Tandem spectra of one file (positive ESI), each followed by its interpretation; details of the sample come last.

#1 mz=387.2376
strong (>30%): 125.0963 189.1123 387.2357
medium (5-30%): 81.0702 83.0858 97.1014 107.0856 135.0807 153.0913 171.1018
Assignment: Tentative formulas, best first: C20H35O7+, score 0.87. Top candidate: [M+H]+ of C20H34O7. If C20H35O7+: assigned ions: 189.1123 C9H17O4+, 171.1018 C9H15O3+, 153.0913 C9H13O2+, 135.0807 C9H11O+, 125.0963 C8H13O+, 107.0856 C8H11+, 97.1014 C7H13+, 83.0858 C6H11+, 81.0702 C6H9+. tR 8.3 min.

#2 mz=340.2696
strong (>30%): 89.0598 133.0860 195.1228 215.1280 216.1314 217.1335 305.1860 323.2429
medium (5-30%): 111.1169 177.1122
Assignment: Tentative composition C16H38NO6+. This scan alone may not settle the call. Much of the strong signal is not assigned to this ion. tR 6.0 min.

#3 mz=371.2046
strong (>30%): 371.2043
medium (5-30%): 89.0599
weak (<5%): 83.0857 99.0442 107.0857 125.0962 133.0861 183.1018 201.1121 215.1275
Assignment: Small ions: 125.0962 C8H13O+, 107.0857 C8H11+, 99.0442 C5H7O2+, 89.0599 C4H9O2+, 83.0857 C6H11+. Possible markers: 89.0599 (polyethylene glycol unit). Tentative formulas, best first: C17H32NaO7+, score 0.10. tR 8.4 min.

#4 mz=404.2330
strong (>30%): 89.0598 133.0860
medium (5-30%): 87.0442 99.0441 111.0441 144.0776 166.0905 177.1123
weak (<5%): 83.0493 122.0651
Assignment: Small ions: 111.0441 C6H7O2+, 99.0441 C5H7O2+, 89.0598 C4H9O2+, 87.0442 C4H7O2+. Possible markers: 89.0598 (polyethylene glycol unit). tR 5.1 min.

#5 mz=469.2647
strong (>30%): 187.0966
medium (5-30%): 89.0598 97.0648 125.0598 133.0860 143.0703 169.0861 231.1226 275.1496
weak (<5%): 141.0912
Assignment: Ion C21H41O11+, likely [M+H]+ of C21H40O11; structure open. tR 5.5 min.
Assigned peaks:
- m/z 89.0598 C4H9O2+
- m/z 97.0648 C6H9O+
- m/z 125.0598 C7H9O2+
- m/z 141.0912 C8H13O2+
- m/z 143.0703 C7H11O3+
- m/z 169.0861 C9H13O3+
- m/z 187.0966 C9H15O4+
- m/z 231.1226 C11H19O5+
- m/z 275.1496 C13H23O6+

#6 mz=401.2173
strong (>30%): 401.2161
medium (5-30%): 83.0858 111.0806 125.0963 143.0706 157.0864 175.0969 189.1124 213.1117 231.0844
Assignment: Tentative formulas, best first: C20H33O8+, score 0.88. Top candidate: [M+H]+ of C20H32O8. If C20H33O8+: fragments: 213.1117 C11H17O4+, 189.1124 C9H17O4+, 175.0969 C8H15O4+, 157.0864 C8H13O3+, 143.0706 C7H11O3+, 125.0963 C8H13O+, 111.0806 C7H11O+, 83.0858 C6H11+. tR 8.3 min.

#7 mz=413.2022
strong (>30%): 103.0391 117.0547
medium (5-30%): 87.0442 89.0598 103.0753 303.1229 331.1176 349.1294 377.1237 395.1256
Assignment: Ion C17H33O11+, likely [M+H]+ of C17H32O11; structure open. tR 4.5 min.
Assigned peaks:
- m/z 87.0442 C4H7O2+
- m/z 89.0598 C4H9O2+
- m/z 103.0391 C4H7O3+
- m/z 103.0753 C5H11O2+
- m/z 117.0547 C5H9O3+
Possible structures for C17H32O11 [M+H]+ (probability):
- COC(=O)COCCOCCOCCOCCOCCOCCOCC(=O)O, p=37%
- other, p=63%

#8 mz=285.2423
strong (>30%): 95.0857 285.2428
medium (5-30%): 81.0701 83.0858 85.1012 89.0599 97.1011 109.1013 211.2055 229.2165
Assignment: Tentatively the lipid MG 14:0 (C17H34O4, [M+H-H2O]+). tR 12.6 min.
Assigned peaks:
- m/z 81.0701 C6H9+
- m/z 83.0858 C6H11+
- m/z 85.1012 C6H13+
- m/z 95.0857 C7H11+
- m/z 97.1011 C7H13+
- m/z 109.1013 C8H13+
- m/z 211.2055 C14H27O+
- m/z 229.2165 C14H29O2+
- m/z 285.2428 precursor

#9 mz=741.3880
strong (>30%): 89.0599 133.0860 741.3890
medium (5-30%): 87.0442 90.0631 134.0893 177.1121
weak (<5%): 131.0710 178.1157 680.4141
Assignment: Ion C32H62NaO17+, likely [M+Na]+ of C32H62O17; structure open. Another ion of the same compound would help confirm this. tR 4.8 min.
Assigned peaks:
- m/z 87.0442 C4H7O2+
- m/z 89.0599 C4H9O2+
- m/z 131.0710 C6H11O3+
- m/z 177.1121 C8H17O4+
- m/z 741.3890 precursor

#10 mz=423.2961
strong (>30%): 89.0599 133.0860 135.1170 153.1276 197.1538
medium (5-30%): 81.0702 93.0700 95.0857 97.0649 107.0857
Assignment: Tentative composition C21H43O8+. Another ion of the same compound would help confirm this. tR 9.0 min.
Assigned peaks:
- m/z 81.0702 C6H9+
- m/z 89.0599 C4H9O2+
- m/z 93.0700 C7H9+
- m/z 95.0857 C7H11+
- m/z 97.0649 C6H9O+
- m/z 107.0857 C8H11+
- m/z 135.1170 C10H15+
- m/z 153.1276 C10H17O+
- m/z 197.1538 C12H21O2+

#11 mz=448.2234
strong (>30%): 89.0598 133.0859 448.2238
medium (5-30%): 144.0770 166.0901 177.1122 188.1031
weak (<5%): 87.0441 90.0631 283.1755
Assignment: Small ions: 144.0770 C5H10N3O2+, 89.0598 C4H9O2+, 87.0441 C4H7O2+. Possible markers: 89.0598 (polyethylene glycol unit). tR 5.3 min.

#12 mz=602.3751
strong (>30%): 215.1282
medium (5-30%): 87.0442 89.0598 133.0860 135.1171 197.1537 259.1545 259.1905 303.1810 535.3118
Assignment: Ion C27H56NO13+, likely [M+NH4]+ of C27H52O13; structure open. This scan alone may not settle the call. tR 7.6 min.
Assigned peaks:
- m/z 87.0442 C4H7O2+
- m/z 89.0598 C4H9O2+
- m/z 135.1171 C10H15+
- m/z 197.1537 C12H21O2+
- m/z 215.1282 C11H19O4+
- m/z 259.1545 C13H23O5+
- m/z 259.1905 C14H27O4+
- m/z 303.1810 C15H27O6+
- m/z 535.3118 C26H47O11+
Possible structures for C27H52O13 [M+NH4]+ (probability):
- O=C(O)CCCCCCCC(=O)OCCOCCOCCOCCOCCOCCOCCOCCOCCO (in silico), p=13%
- O=C(CCCCCCCC(=O)OCCOCCOCCOCCOCCO)OCCOCCOCCOCCO (in silico), p=6%
- other, p=81%

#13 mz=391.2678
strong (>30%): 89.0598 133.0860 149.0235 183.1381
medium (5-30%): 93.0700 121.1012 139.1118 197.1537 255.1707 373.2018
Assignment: Small ions: 139.1118 C9H15O+, 121.1012 C9H13+, 93.0700 C7H9+, 89.0598 C4H9O2+. Possible markers: 89.0598 (polyethylene glycol unit). tR 7.4 min.

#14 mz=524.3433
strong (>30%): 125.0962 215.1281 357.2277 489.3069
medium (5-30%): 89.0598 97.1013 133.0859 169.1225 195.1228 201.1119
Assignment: Ion C25H50NO10+, likely [M+NH4]+ of C25H46O10; structure open. tR 9.1 min.
Assigned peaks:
- m/z 89.0598 C4H9O2+
- m/z 97.1013 C7H13+
- m/z 125.0962 C8H13O+
- m/z 169.1225 C10H17O2+
- m/z 195.1228 C8H19O5+
- m/z 201.1119 C10H17O4+
- m/z 215.1281 C11H19O4+
- m/z 489.3069 C25H45O9+

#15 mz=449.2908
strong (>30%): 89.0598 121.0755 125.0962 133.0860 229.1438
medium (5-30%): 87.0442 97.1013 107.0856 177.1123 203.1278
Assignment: Small ions: 125.0962 C8H13O+, 107.0856 C8H11+, 97.1013 C7H13+, 89.0598 C4H9O2+, 87.0442 C4H7O2+. Possible markers: 89.0598 (polyethylene glycol unit). tR 8.2 min.

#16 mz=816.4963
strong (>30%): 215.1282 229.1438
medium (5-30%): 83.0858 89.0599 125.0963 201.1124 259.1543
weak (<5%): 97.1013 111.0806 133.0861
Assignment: Tentative composition C38H74NO17+. tR 9.5 min.
Assigned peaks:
- m/z 83.0858 C6H11+
- m/z 89.0599 C4H9O2+
- m/z 97.1013 C7H13+
- m/z 111.0806 C7H11O+
- m/z 125.0963 C8H13O+
- m/z 201.1124 C10H17O4+
- m/z 215.1282 C11H19O4+
- m/z 229.1438 C12H21O4+
- m/z 259.1543 C13H23O5+
Possible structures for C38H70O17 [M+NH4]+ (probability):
- O=C(O)CCCCCCCC(=O)OCCOCCOCCOCCOCCOCCOCCOCCOCCOCCOC(=O)CCCCCCCC(=O)O (in silico), p=20%
- other, p=80%

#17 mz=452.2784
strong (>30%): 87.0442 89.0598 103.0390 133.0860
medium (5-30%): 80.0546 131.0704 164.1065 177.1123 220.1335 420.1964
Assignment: Small ions: 131.0704 C6H11O3+, 103.0390 C4H7O3+, 89.0598 C4H9O2+, 87.0442 C4H7O2+. Possible markers: 89.0598 (polyethylene glycol unit). Tentative formulas, best first: C21H43NO7P+, score 0.19. tR 5.4 min.

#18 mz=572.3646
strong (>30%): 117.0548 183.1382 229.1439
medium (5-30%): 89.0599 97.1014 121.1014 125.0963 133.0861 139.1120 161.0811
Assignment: Tentative composition C26H54NO12+. tR 7.9 min.
Assigned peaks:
- m/z 89.0599 C4H9O2+
- m/z 97.1014 C7H13+
- m/z 117.0548 C5H9O3+
- m/z 121.1014 C9H13+
- m/z 125.0963 C8H13O+
- m/z 139.1120 C9H15O+
- m/z 161.0811 C7H13O4+
- m/z 183.1382 C11H19O2+
- m/z 229.1439 C12H21O4+
Possible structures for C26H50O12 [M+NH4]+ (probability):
- O=C(CCCCCCCCC(=O)OCCOCCOCCOCCO)OCCOCCOCCOCCO, p=13%
- CCCCCCC(=O)OCCOCCOCCOCCOCCOCCOCCOCCOCC(=O)OC, p=6%
- other, p=81%

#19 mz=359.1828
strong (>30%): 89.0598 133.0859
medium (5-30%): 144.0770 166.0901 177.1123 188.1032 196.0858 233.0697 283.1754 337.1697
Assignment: Small ions: 144.0770 C5H10N3O2+, 89.0598 C4H9O2+. Possible markers: 89.0598 (polyethylene glycol unit). tR 4.9 min.

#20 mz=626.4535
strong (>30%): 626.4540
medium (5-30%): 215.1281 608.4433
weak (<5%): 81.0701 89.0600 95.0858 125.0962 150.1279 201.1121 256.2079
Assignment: Tentative composition C37H60N3O5+. tR 8.8 min.
Assigned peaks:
- m/z 81.0701 C6H9+
- m/z 95.0858 C7H11+
- m/z 125.0962 C8H13O+
- m/z 150.1279 C10H16N+
- m/z 201.1121 C10H17O4+
- m/z 215.1281 C11H19O4+
- m/z 608.4433 C37H58N3O4+
- m/z 626.4540 precursor
Possible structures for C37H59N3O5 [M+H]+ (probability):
- CCCCCC1C=CC(CCCCCC(C(=O)O)C(O)C2C=CC3C(Cc4ccnc(N)c4)C(CNCC)CC3(O)C2)C(O)C1, p=38%
- CCCCCC1C=CC(CCCCCC(C(=O)O)C(O)CCC2(O)CC(CC3=CCNC(N)=C3)CC2Cc2ccc[nH]2)C(O)C1, p=4%
- other, p=58%

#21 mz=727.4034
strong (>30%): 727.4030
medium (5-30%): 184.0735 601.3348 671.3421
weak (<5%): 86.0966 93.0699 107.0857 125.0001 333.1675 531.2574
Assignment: Losses from the precursor: C4H8 to 671.3421. Small ions: 107.0857 C8H11+, 93.0699 C7H9+, 86.0966 C5H12N+. tR 10.8 min.

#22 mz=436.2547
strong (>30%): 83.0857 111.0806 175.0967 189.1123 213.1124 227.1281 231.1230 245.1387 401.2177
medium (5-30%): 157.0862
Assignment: Tentative composition C20H38NO9+. tR 8.2 min.
Assigned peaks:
- m/z 83.0857 C6H11+
- m/z 111.0806 C7H11O+
- m/z 157.0862 C8H13O3+
- m/z 175.0967 C8H15O4+
- m/z 189.1123 C9H17O4+
- m/z 213.1124 C11H17O4+
- m/z 227.1281 C12H19O4+
- m/z 231.1230 C11H19O5+
- m/z 245.1387 C12H21O5+
- m/z 401.2177 C20H33O8+

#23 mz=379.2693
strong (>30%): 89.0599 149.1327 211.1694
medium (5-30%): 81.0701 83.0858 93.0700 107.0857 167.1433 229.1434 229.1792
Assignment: Composition C19H39O7+; not identified further. Another ion of the same compound would help confirm this. tR 8.0 min.
Assigned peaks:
- m/z 81.0701 C6H9+
- m/z 83.0858 C6H11+
- m/z 89.0599 C4H9O2+
- m/z 93.0700 C7H9+
- m/z 107.0857 C8H11+
- m/z 149.1327 C11H17+
- m/z 167.1433 C11H19O+
- m/z 229.1792 C13H25O3+

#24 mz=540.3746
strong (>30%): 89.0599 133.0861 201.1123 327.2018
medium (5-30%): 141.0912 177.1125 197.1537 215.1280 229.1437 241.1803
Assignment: Ion C26H54NO10+, likely [M+NH4]+ of C26H50O10; structure open. tR 8.3 min.
Assigned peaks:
- m/z 89.0599 C4H9O2+
- m/z 141.0912 C8H13O2+
- m/z 177.1125 C8H17O4+
- m/z 197.1537 C12H21O2+
- m/z 201.1123 C10H17O4+
- m/z 215.1280 C11H19O4+
- m/z 229.1437 C12H21O4+
- m/z 241.1803 C14H25O3+
- m/z 327.2018 C14H31O8+

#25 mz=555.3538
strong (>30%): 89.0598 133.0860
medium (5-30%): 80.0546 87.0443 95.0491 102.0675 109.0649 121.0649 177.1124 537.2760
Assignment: Small ions: 121.0649 C8H9O+, 109.0649 C7H9O+, 95.0491 C6H7O+, 89.0598 C4H9O2+, 87.0443 C4H7O2+. Possible markers: 89.0598 (polyethylene glycol unit). Tentative formulas, best first: C30H51O9+, score 0.47. tR 5.7 min.

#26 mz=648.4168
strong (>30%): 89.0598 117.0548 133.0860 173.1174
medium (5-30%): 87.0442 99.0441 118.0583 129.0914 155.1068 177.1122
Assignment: Tentative composition C29H62NO14+. tR 6.0 min.
Assigned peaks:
- m/z 87.0442 C4H7O2+
- m/z 89.0598 C4H9O2+
- m/z 99.0441 C5H7O2+
- m/z 117.0548 C5H9O3+
- m/z 129.0914 C7H13O2+
- m/z 155.1068 C9H15O2+
- m/z 173.1174 C9H17O3+
- m/z 177.1122 C8H17O4+

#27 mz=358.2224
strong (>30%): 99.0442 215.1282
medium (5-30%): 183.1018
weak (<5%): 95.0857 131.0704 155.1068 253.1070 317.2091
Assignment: Tentative composition C18H32NO6+. Another ion of the same compound would help confirm this. tR 10.1 min.
Assigned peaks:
- m/z 99.0442 C5H7O2+
- m/z 155.1068 C9H15O2+
- m/z 183.1018 C10H15O3+
- m/z 215.1282 C11H19O4+

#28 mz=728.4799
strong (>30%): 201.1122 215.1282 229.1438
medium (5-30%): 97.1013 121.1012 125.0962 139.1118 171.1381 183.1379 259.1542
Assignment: Tentative formulas, best first: C35H70NO14+, score 0.66. Top candidate: [M+NH4]+ of C35H66O14. If C35H70NO14+: peaks explained: 259.1542 C13H23O5+, 229.1438 C12H21O4+, 215.1282 C11H19O4+, 201.1122 C10H17O4+, 183.1379 C11H19O2+, 171.1381 C10H19O2+, 139.1118 C9H15O+, 125.0962 C8H13O+, 121.1012 C9H13+, 97.1013 C7H13+. tR 9.9 min.

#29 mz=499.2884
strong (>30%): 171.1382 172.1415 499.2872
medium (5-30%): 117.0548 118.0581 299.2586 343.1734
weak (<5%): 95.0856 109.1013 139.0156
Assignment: Small ions: 171.1382 C10H19O2+, 117.0548 C5H9O3+. tR 9.9 min.

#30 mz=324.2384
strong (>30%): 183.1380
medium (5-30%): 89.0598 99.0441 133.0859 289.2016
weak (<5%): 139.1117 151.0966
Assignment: Ion C15H34NO6+, likely [M+NH4]+ of C15H30O6; structure open. Much of the strong signal is not assigned to this ion. tR 7.6 min.

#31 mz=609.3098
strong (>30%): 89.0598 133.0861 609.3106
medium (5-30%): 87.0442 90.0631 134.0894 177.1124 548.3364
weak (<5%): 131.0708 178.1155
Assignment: Ion C26H50NaO14+, likely [M+Na]+ of C26H50O14; structure open. Another ion of the same compound would help confirm this. tR 4.4 min.
Assigned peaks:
- m/z 87.0442 C4H7O2+
- m/z 89.0598 C4H9O2+
- m/z 177.1124 C8H17O4+
- m/z 609.3106 precursor

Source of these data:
Source given for the study: environmental samples
Instrument: Q Exactive
Study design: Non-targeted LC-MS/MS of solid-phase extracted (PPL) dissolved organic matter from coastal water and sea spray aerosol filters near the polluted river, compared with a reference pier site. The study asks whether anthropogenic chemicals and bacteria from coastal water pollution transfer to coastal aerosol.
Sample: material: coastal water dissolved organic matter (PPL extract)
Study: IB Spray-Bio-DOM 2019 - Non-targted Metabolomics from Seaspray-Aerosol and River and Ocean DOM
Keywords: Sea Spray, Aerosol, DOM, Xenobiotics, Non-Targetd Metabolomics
